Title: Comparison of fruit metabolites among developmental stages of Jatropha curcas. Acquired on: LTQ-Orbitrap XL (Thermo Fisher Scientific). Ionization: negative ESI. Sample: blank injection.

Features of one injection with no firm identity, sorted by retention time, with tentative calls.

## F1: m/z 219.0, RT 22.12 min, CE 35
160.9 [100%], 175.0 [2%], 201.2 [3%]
The ion is C8H5Cl2O3-. A better scan would help confirm this.

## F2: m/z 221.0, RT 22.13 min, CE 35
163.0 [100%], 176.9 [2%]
The ion is C8H5Cl2O3-. What was isolated is the M+2 isotope of that ion.

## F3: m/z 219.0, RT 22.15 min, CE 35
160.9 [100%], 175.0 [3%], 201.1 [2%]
The ion is C8H5Cl2O3-. A better scan would help confirm this.

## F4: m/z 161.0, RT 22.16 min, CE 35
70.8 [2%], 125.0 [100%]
Ion formula probably C6H3Cl2O-. May be an in-source fragment.

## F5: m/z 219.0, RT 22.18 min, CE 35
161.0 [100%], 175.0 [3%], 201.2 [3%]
The ion is C8H5Cl2O3-. A better scan would help confirm this.

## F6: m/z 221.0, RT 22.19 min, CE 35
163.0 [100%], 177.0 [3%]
The ion is C8H5Cl2O3-. What was isolated is the M+2 isotope of that ion.

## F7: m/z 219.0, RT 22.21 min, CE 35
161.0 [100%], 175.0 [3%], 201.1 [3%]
The ion is C8H5Cl2O3-. A better scan would help confirm this.

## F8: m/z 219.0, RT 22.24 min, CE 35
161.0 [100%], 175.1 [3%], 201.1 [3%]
The ion is C8H5Cl2O3-. A better scan would help confirm this.

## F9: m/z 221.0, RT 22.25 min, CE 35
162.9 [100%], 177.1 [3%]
The ion is C8H5Cl2O3-. What was isolated is the M+2 isotope of that ion.

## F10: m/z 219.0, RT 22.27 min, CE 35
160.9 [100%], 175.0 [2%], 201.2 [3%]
Ion formula probably C8H5Cl2O3-. A better scan would help confirm this.

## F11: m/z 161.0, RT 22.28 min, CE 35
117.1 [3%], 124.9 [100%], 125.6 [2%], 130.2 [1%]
Ion formula probably C6H3Cl2O-. May be an in-source fragment.

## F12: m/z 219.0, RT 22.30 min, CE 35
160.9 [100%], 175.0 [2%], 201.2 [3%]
Reads as inorganic or metal-containing ion.

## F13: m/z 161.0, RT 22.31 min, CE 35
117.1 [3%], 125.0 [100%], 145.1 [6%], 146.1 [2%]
Reads as inorganic or metal-containing ion.

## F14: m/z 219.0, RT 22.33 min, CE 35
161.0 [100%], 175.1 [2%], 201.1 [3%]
Ion formula probably C8H5Cl2O3-. A better scan would help confirm this.

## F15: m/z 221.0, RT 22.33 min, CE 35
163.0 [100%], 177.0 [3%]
Ion formula probably C8H5Cl2O3-. What was isolated is the M+2 isotope of that ion.

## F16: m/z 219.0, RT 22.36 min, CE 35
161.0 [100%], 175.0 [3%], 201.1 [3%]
Ion formula probably C8H5Cl2O3-. A better scan would help confirm this.

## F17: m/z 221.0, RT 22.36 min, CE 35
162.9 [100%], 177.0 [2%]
Ion formula probably C8H5Cl2O3-. What was isolated is the M+2 isotope of that ion.

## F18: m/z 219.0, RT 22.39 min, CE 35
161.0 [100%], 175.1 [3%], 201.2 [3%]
Ion formula probably C8H5Cl2O3-. A better scan would help confirm this.

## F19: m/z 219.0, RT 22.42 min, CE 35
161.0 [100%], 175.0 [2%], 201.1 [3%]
The ion is C8H5Cl2O3-. A better scan would help confirm this.

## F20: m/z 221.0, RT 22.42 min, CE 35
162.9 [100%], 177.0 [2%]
Ion formula probably C8H5Cl2O3-. What was isolated is the M+2 isotope of that ion.

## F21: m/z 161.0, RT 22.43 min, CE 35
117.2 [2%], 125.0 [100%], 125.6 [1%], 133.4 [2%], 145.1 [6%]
Ion formula probably C6H3Cl2O-. May be an in-source fragment.

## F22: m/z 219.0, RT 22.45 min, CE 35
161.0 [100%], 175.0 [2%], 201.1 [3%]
The ion is C8H5Cl2O3-. A better scan would help confirm this.

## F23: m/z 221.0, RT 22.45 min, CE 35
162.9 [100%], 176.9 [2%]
The ion is C8H5Cl2O3-. What was isolated is the M+2 isotope of that ion.

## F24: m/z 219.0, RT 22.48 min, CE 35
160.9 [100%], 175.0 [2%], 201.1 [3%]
The ion is C8H5Cl2O3-. A better scan would help confirm this.

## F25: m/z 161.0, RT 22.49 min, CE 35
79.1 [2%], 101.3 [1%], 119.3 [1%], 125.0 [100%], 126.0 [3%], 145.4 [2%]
The ion is C6H3Cl2O-. May be an in-source fragment.

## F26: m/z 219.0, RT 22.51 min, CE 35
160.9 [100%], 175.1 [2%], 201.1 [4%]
The ion is C8H5Cl2O3-. A better scan would help confirm this.

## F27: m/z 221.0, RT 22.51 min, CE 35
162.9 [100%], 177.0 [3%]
The ion is C8H5Cl2O3-. What was isolated is the M+2 isotope of that ion.

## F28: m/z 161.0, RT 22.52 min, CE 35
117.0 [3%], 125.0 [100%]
The ion is C6H3Cl2O-. May be an in-source fragment.

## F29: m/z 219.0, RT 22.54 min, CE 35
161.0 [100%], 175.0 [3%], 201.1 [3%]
The ion is C8H5Cl2O3-. A better scan would help confirm this.

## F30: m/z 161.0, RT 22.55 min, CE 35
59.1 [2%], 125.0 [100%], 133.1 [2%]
Ion formula probably C6H3Cl2O-. May be an in-source fragment.

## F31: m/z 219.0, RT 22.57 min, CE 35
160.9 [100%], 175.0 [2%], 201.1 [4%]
Reads as inorganic or metal-containing ion.

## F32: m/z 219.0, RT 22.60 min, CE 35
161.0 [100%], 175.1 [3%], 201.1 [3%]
Ion formula probably C8H5Cl2O3-. A better scan would help confirm this.

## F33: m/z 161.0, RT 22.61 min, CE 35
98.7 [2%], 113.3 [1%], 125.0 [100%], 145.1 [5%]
Ion formula probably C6H3Cl2O-. May be an in-source fragment.

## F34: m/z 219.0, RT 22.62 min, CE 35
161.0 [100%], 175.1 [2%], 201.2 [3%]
Ion formula probably C8H5Cl2O3-. A better scan would help confirm this.
